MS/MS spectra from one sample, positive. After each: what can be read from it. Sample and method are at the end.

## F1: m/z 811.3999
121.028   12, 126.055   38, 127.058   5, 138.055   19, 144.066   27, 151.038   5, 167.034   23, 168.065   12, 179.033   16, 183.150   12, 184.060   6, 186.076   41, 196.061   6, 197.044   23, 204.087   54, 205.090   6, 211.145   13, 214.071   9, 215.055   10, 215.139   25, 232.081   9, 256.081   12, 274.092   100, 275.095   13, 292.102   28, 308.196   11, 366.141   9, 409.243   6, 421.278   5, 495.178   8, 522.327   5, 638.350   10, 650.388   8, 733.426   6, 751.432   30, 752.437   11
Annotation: Low-mass fragments fit 168.065 C8H10NO3+, 144.066 C6H10NO3+, 138.055 C7H8NO2+, 126.055 C6H8NO2+. Elutes at 113 s.

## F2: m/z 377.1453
86.098   8, 104.054   5, 105.075   5, 120.080   12 (C8H10N+), 130.069   7, 131.052   5, 132.079   7, 136.077   5, 137.061   11, 138.055   5 (C7H8NO2+), 158.074   5, 159.087   6 (C5H11N4O2+), 162.096   6, 163.107   6 (C6H15N2O3+), 167.081   8 (C8H11N2O2+), 169.084   5, 172.087   35 (C10H10N3+), 173.085   6, 184.086   5 (C11H10N3+), 188.105   5, 189.072   5, 190.096   6, 198.067   10 (C13H10O2+•), 200.083   7, 214.092   5, 215.135   5, 216.077   22 (C11H10N3O2+), 218.085   5, 226.097   5 (C13H12N3O+), 243.022   5, 243.089   100 (C14H13NO3+•), 244.093   9, 253.084   5, 257.099   5, 333.090   5, 377.146   21 (C17H21N4O6+ precursor)
Annotation: Tentatively Riboflavin, Cc1cc2nc3c(=O)[nH]c(=O)nc-3n(CC(O)C(O)C(O)CO)c2cc1C (C17H20N4O6, [M+H]+). Likely class: Pteridines and derivatives. (p = 0.58). Elutes at 113 s.
Possible structures for C17H20N4O6 [M+H]+ (probability): Riboflavin, Cc1cc2nc3c(=O)[nH]c(=O)nc-3n(CC(O)C(O)C(O)CO)c2cc1C, p=0.58; Cc1ccc2c(nc3c(=O)[nH]c(=O)nc-3n2CC(O)C(O)C(O)CO)c1C, p=0.08; something else, p=0.34

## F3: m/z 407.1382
91.053   2, 106.065   100 (C7H8N+), 107.067   8, 114.000   3, 114.037   6 (C5H8NS+), 118.065   2, 146.061   3, 160.043   13 (C6H10NO2S+), 163.086   34 (C9H11N2O+), 164.052   6 (C9H10NS+), 164.089   3, 165.063   2, 174.056   9 (C10H8NO2+), 175.058   3, 189.066   5 (C10H9N2O2+), 192.047   7 (C10H10NOS+), 211.071   2, 350.113   3
Annotation: [M+H]+ of C18H22N4O5S; a weak lead is CNC(=O)NC(C(=O)NC1C(=O)N2C1SC(C)(C)C2C(=O)O)c1ccccc1 or something close to it. Likely class: Peptidomimetics. (p = 0.52). Elutes at 115 s.
Possible structures for C18H22N4O5S [M+H]+ (probability): CC1(C)SC2C(NC(=O)C(NC(=O)CN)c3ccccc3)C(=O)N2C1C(=O)O, p=0.30; CNC(=O)NC(C(=O)NC1C(=O)N2C1SC(C)(C)C2C(=O)O)c1ccccc1, p=0.11; something else, p=0.59

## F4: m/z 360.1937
97.046   7, 104.054   14 (C4H10NS+), 105.063   6, 107.081   6 (C3H11N2O2+), 108.040   6, 110.024   6 (C5H4NO2+), 114.038   10 (C5H8NS+), 115.088   8, 116.070   29 (C5H10NO2+), 117.066   8 (C4H9N2O2+), 120.081   76 (C8H10N+), 121.079   7 (C4H13N2S+), 130.072   7, 146.064   8, 155.116   8, 157.075   9, 160.047   12, 167.081   17 (C8H11N2O2+), 179.095   7, 185.129   9, 187.078   10 (C9H15O2S+), 188.108   8, 196.055   8, 200.146   7 (C11H22NS+), 202.107   8 (C9H16NO4+), 213.065   8, 213.124   100 (C10H17N2O3+), 214.128   24, 217.130   19, 218.132   8, 229.156   32 (C14H19N3+•), 230.156   7, 236.158   12 (C15H24S+•), 243.078   9, 262.135   7, 263.138   10 (C14H19N2O3+ loss of C2H11NOS)
Annotation: Best ion formula, uncertain: C16H30N3O4S+. This scan alone may not settle the call. (p = 0.71). Elutes at 115 s.

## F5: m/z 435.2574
86.096   32 (C5H12N+), 106.065   100 (C7H8N+), 114.039   21, 120.081   32 (C8H10N+), 125.072   22, 129.101   15, 130.084   21, 147.044   51 (C9H7O2+), 147.113   26 (C6H15N2O2+), 160.042   31, 161.092   15 (C6H13N2O3+), 163.107   24 (C6H15N2O3+), 175.084   15, 185.163   35, 186.120   18, 191.081   14 (C10H11N2O2+), 192.047   26, 193.096   54 (C10H13N2O2+), 197.126   15, 199.107   64 (C9H15N2O3+), 204.102   46 (C12H14NO2+), 204.135   42 (C8H18N3O3+), 207.089   19 (C11H13NO3+•), 215.139   27 (C10H19N2O3+), 221.133   14 (C17H17+), 227.103   65 (C10H15N2O4+), 234.098   15 (C12H14N2O3+•), 235.083   35 (C10H11N4O3+), 252.108   45, 255.111   26, 259.070   15, 275.174   18 (C16H23N2O2+), 301.148   22, 318.182   19, 340.180   22, 366.155   19
Annotation: Best ion formula, uncertain: C22H35N4O5+. This scan alone may not settle the call. (p = 0.54). Elutes at 115 s.

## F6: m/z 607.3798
114.037   4, 132.082   4, 136.073   4, 159.092   6 (C10H11N2+), 161.091   5 (C6H13N2O3+), 169.133   28 (C9H17N2O+), 170.137   6, 171.151   7, 175.074   4 (C11H11O2+), 197.129   74, 198.131   15, 199.144   5 (C10H19N2O2+), 200.099   4, 213.124   100 (C10H17N2O3+), 214.128   11, 215.138   17 (C10H19N2O3+), 234.149   5 (C14H20NO2+), 245.126   6, 252.194   4, 262.116   5, 265.120   7 (C14H13N6+), 293.109   9 (C9H17N4O7+), 294.152   4, 294.186   5 (C20H24NO+), 296.197   63 (C15H26N3O3+), 297.198   15, 312.151   4 (C9H22N5O7+), 312.190   11, 351.167   5, 367.266   5 (C14H35N6O5+), 368.270   5, 384.184   4, 395.266   13, 396.269   7, 591.326   5, 607.375   4 (C30H51N6O7+ precursor)
Annotation: [M+H]+ of C30H50N6O7; a weak lead is CC(C)C(NC(=O)C1CCCN1)C(=O)NC(C(=O)NC(C(=O)N1CCCC1C(=O)N1CCCC1C(=O)O)C(C)C)C(C)C or something close to it. Likely class: Polypeptides. (p = 0.61). Elutes at 115 s.
Possible structures for C30H50N6O7 [M+H]+ (probability): CC(C)C(NC(=O)C1CCCN1)C(=O)NC(C(=O)NC(C(=O)N1CCCC1C(=O)N1CCCC1C(=O)O)C(C)C)C(C)C, p=0.61; CC(C)C(N)C(=O)N1CCCC1C(=O)NC(C(=O)NC(C(=O)N1CCCC1C(=O)N1CCCC1C(=O)O)C(C)C)C(C)C (in silico), p=0.04; something else, p=0.35

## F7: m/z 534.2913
106.065   5 (C7H8N+), 116.070   11 (C5H10NO2+), 117.072   2, 159.091   2, 160.043   2, 163.085   3, 181.096   10 (C9H13N2O2+), 183.148   4 (C10H19N2O+), 209.092   7 (C10H13N2O3+), 211.145   4, 213.123   100 (C10H17N2O3+), 214.127   11, 326.206   5 (C16H28N3O4+)
Annotation: Ion C26H40N5O7+, likely [M+H]+ of C26H39N5O7; structure open. Likely class: Polypeptides. (p = 0.82). Elutes at 116 s.
Possible structures for C26H39N5O7 [M+H]+ (probability): CC(C)CC(NC(=O)C1CCCN1C(=O)C1CCC(=O)N1)C(=O)N1CCCC1C(=O)N1CCCC1C(=O)O (in silico), p=0.11; CCC(C)C(NC(=O)C1CCCN1C(=O)C1CCC(=O)N1)C(=O)N1CCCC1C(=O)N1CCCC1C(=O)O (in silico), p=0.05; something else, p=0.84

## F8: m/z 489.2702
86.097   22 (C5H12N+), 91.055   17 (C7H7+), 98.062   18, 116.070   93 (C5H10NO2+), 119.050   25, 120.058   31, 120.085   17, 131.085   15 (C10H11+), 136.075   100 (C8H10NO+), 155.118   33 (C8H15N2O+), 160.040   15, 173.096   17 (C12H13O+), 181.099   21, 183.110   29, 183.150   75 (C10H19N2O+), 199.109   38 (C12H13N3+•), 201.096   19, 210.140   17 (C16H18+•), 211.099   18 (C14H13NO+•), 211.144   84 (C11H19N2O2+), 213.124   31, 214.191   19 (C11H24N3O+), 217.132   19 (C13H17N2O+), 227.100   27, 229.116   17, 229.157   56, 229.203   25 (C11H25N4O+), 233.128   75 (C13H17N2O2+), 234.133   26, 251.071   57 (C16H11O3+), 261.123   76 (C14H17N2O3+), 265.086   76 (C17H13O3+), 279.135   48 (C14H19N2O4+), 374.205   24 (C20H28N3O4+), 376.186   16 (C19H26N3O5+), 464.252   17
Annotation: Best ion formula, uncertain: C25H37N4O6+. (p = 0.59). Elutes at 117 s.
Possible structures for C25H36N4O6 [M+H]+ (probability): CC(C)CC(N)C(=O)N1CCCC1C(=O)NC(Cc1ccc(O)cc1)C(=O)N1CCCC1C(=O)O, p=0.16; something else, p=0.84

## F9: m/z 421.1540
84.080   3, 95.084   2, 106.065   100 (C7H8N+), 107.068   10, 114.000   4 (C4H4NOS+), 114.037   4 (C5H8NS+), 118.064   2, 123.080   12 (C8H11O+), 129.102   3, 132.081   3, 146.058   3, 159.091   2, 160.043   16, 164.053   6 (C9H10NS+), 165.067   4, 174.055   20 (C10H8NO2+), 175.057   2, 177.102   21 (C10H13N2O+), 187.079   5 (C9H15O2S+), 188.070   2, 189.070   3, 189.123   4, 192.048   14 (C10H10NOS+), 205.098   2, 206.153   3, 211.071   3, 235.082   4 (C10H11N4O3+), 254.157   4, 317.189   2, 318.152   2, 350.115   8 (C16H20N3O4S+ loss of C3H5NO)
Annotation: [M+H]+ of C19H24N4O5S; a weak lead is CC(N)C(=O)NC(C(=O)NC1C(=O)N2C1SC(C)(C)C2C(=O)O)c1ccccc1 or something close to it. Likely class: Peptidomimetics. (p = 0.62). Elutes at 118 s.
Possible structures for C19H24N4O5S [M+H]+ (probability): CC(N)C(=O)NC(C(=O)NC1C(=O)N2C1SC(C)(C)C2C(=O)O)c1ccccc1, p=0.62; something else, p=0.38

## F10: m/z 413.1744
106.067   7, 114.038   7 (C5H8NS+), 120.080   6 (C8H10N+), 127.085   7, 134.061   20, 146.061   8 (C9H8NO+), 150.087   6, 155.082   6 (C7H11N2O2+), 160.078   13, 162.092   59 (C10H12NO+), 163.095   6, 174.091   41 (C11H12NO+), 175.097   8, 176.108   10, 178.086   7 (C10H12NO2+), 184.074   13 (C9H12O4+•), 186.091   8 (C12H12NO+), 188.107   13 (C12H14NO+), 189.114   16 (C12H15NO+•), 190.088   12, 190.121   21, 201.114   17 (C13H15NO+•), 202.122   60 (C13H16NO+), 203.124   7, 204.102   17 (C12H14NO2+), 204.138   60 (C13H18NO+), 205.140   9, 213.121   5, 214.126   10 (C11H20NOS+), 215.130   7, 217.114   5, 220.132   7 (C13H18NO2+), 232.133   79 (C14H18NO2+), 233.135   9, 250.143   100 (C14H20NO3+), 251.146   8
Annotation: Best ion formula, uncertain: C19H29N2O6S+. This scan alone may not settle the call. (p = 0.77). Elutes at 118 s.

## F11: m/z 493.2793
98.096   6 (C6H12N+), 112.113   8 (C7H14N+), 119.050   15 (C8H7O+), 120.055   8 (C6H6N3+), 120.081   12 (C8H10N+), 129.139   10 (C7H17N2+), 136.074   23 (C6H8N4+•), 145.025   6 (C4H5N2O4+), 146.033   7, 155.119   38 (C8H15N2O+), 156.120   6, 169.133   10 (C9H17N2O+), 199.109   15, 212.178   9, 213.123   6 (C10H17N2O3+), 214.192   11 (C11H24N3O+), 217.130   6 (C8H17N4O3+), 227.103   18 (C10H15N2O4+), 229.118   16 (C10H17N2O4+), 229.156   48, 229.203   31 (C11H25N4O+), 230.159   8, 251.071   59 (C16H11O3+), 252.069   8, 253.083   6, 265.086   100 (C17H13O3+), 266.091   25, 322.142   9, 344.180   13, 419.197   6 (C25H27N2O4+ loss of C3H10N2), 450.238   9 (C26H32N3O4+ loss of C2H5N), 464.255   14 (C27H34N3O4+ loss of CH3N), 465.253   8, 476.254   12 (C28H34N3O4+ loss of NH3), 491.246   6, 493.279   98 (C28H37N4O4+ precursor)
Annotation: [M+H]+ of C28H36N4O4; a weak lead is O=C1CC2NCCCNCCCCN(CCCN1)C(=O)C1c3c(cccc32)OC1c1ccc(O)cc1 or something close to it. (p = 0.50). Elutes at 118 s.
Possible structures for C28H36N4O4 [M+H]+ (probability): O=C1C2c3cc(ccc3OC2c2ccc(O)cc2)C2CC(O)=NCCCN1CCCCNCCCN2, p=0.27; O=C1CC2NCCCNCCCCN(CCCN1)C(=O)C=Cc1ccc(O)c(c1)Oc1ccc2cc1, p=0.15; O=C1CC2NCCCNCCCCN(CCCN1)C(=O)C1c3c(cccc32)OC1c1ccc(O)cc1, p=0.14; something else, p=0.44

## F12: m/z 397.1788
137.083   3, 147.069   3, 148.076   13 (C9H10NO+), 150.091   3, 162.091   3, 163.100   2, 164.106   2, 176.107   16 (C11H14NO+), 177.110   3, 188.108   4, 190.122   3, 191.129   3, 192.102   3, 192.139   19 (C12H18NO+), 193.142   2, 201.115   3, 204.102   3, 216.138   17 (C14H18NO+), 217.142   2, 234.149   100 (C14H20NO2+), 235.152   10
Annotation: Best ion formula, uncertain: C19H29N2O5S+. (p = 0.56). Elutes at 120 s.

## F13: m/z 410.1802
120.080   6 (C8H10N+), 130.086   2, 145.089   3, 147.113   2, 172.077   3, 173.084   7, 174.089   4, 175.100   5, 186.091   9 (C12H12NO+), 187.096   3, 188.107   12 (C12H14NO+), 201.115   100 (C13H15NO+•), 202.118   16, 216.138   72 (C14H18NO+), 217.141   9, 229.154   4, 234.146   3, 302.102   2
Annotation: Best ion formula, uncertain: C20H28NO8+. This scan alone may not settle the call. (p = 0.71). Elutes at 120 s.

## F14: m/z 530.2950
116.071   11 (C5H10NO2+), 120.080   37 (C8H10N+), 126.022   33, 141.102   10 (C7H13N2O+), 143.118   7 (C7H15N2O+), 147.115   7, 159.118   8, 160.042   13, 169.097   40 (C8H13N2O2+), 171.112   10 (C8H15N2O2+), 208.063   9, 209.093   6, 213.123   40 (C10H17N2O3+), 215.141   17 (C13H17N3+•), 217.133   100 (C13H17N2O+), 218.137   15, 240.171   11, 245.129   87 (C14H17N2O2+), 246.131   12, 263.139   25 (C14H19N2O3+), 264.144   7, 268.164   26 (C13H22N3O3+), 269.163   6, 316.164   48 (C17H22N3O3+), 317.167   8, 317.225   10 (C24H29+), 333.220   6 (C24H29O+), 353.246   13, 360.190   12 (C19H26N3O4+), 361.190   6, 387.239   20 (C21H31N4O3+), 388.236   6 (C25H30N3O+), 415.232   11 (C22H31N4O4+), 416.235   6, 448.252   6, 460.247   6
Annotation: Ion C27H40N5O6+, likely [M+H]+ of C27H39N5O6; structure open. Likely class: Polypeptides. (p = 0.87). Elutes at 121 s.
Possible structures for C27H39N5O6 [M+H]+ (probability): CC(NC(=O)C(N)C(C)C)C(=O)N1CCCC1C(=O)NC(Cc1ccccc1)C(=O)N1CCCC1C(=O)O, p=0.44; CC(NC(=O)C1CCCN1C(=O)C(N)Cc1ccccc1)C(=O)NC(C(=O)N1CCCC1C(=O)O)C(C)C (in silico), p=0.04; something else, p=0.52

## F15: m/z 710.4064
86.098   9, 126.053   10, 127.085   9, 155.082   22 (C7H11N2O2+), 160.042   100, 169.134   18 (C9H17N2O+), 181.102   8, 191.081   22 (C10H11N2O2+), 197.129   11 (C10H17N2O2+), 199.106   8, 209.092   12 (C10H13N2O3+), 213.122   10 (C10H17N2O3+), 215.139   45 (C10H19N2O3+), 216.142   8, 226.118   9 (C10H16N3O3+), 227.101   13, 231.109   8 (C8H15N4O4+), 272.161   28, 280.164   31, 281.169   7, 288.207   7 (C17H26N3O+), 308.159   13 (C15H22N3O4+), 326.171   19, 350.120   20, 367.236   11, 385.241   12, 393.251   14, 399.200   10, 411.259   9, 421.242   12, 439.252   15, 440.167   8, 462.241   14, 478.260   13 (C18H36N7O8+), 496.274   21, 710.406   18 (C33H56N7O10+ precursor)
Annotation: Ion C33H56N7O10+, likely [M+H]+ of C33H55N7O10; structure open. (p = 0.84). Elutes at 122 s.
Possible structures for C33H55N7O10 [M+H]+ (probability): CC(C)CC(NC(=O)C(NC(=O)C1CCCN1C(=O)C(N)CCC(=O)O)C(C)C)C(=O)NCC(=O)N1CCCC1C(=O)NC(C(=O)O)C(C)C, p=0.48; something else, p=0.52

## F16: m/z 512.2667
126.022   100 (C2H8NO3S+), 131.085   6 (C10H11+), 133.100   8 (C10H13+), 145.101   9 (C11H13+), 147.117   16 (C11H15+), 149.133   9 (C11H17+), 157.101   8 (C12H13+), 159.117   26 (C12H15+), 161.133   21 (C12H17+), 163.112   7 (C11H15O+), 173.132   13 (C13H17+), 175.112   7 (C12H15O+), 175.149   11, 177.128   8 (C12H17O+), 185.132   11 (C14H17+), 187.148   7 (C14H19+), 189.127   7 (C13H17O+), 197.132   7 (C15H17+), 199.148   17 (C15H19+), 201.164   6 (C15H21+), 208.064   18 (C7H14NO4S+), 209.132   11 (C16H17+), 211.148   9 (C16H19+), 213.163   13 (C16H21+), 223.148   7 (C17H19+), 227.142   7 (C16H19O+), 227.181   6, 229.158   6 (C16H21O+), 237.163   6 (C18H21+), 241.160   8, 309.258   9 (C23H33+), 319.240   28 (C24H31+), 337.252   58 (C24H33O+), 355.261   34 (C24H35O2+), 462.266   36, 480.275   19
Annotation: Best ion formula, uncertain: C26H42NO7S+. (p = 0.59). Elutes at 128 s.

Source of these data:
Sample origin: Mus musculus
Instrument: impact
Sample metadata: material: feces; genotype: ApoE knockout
Dataset: ApoE-Knockout Mice Hypoxia Antibiotics
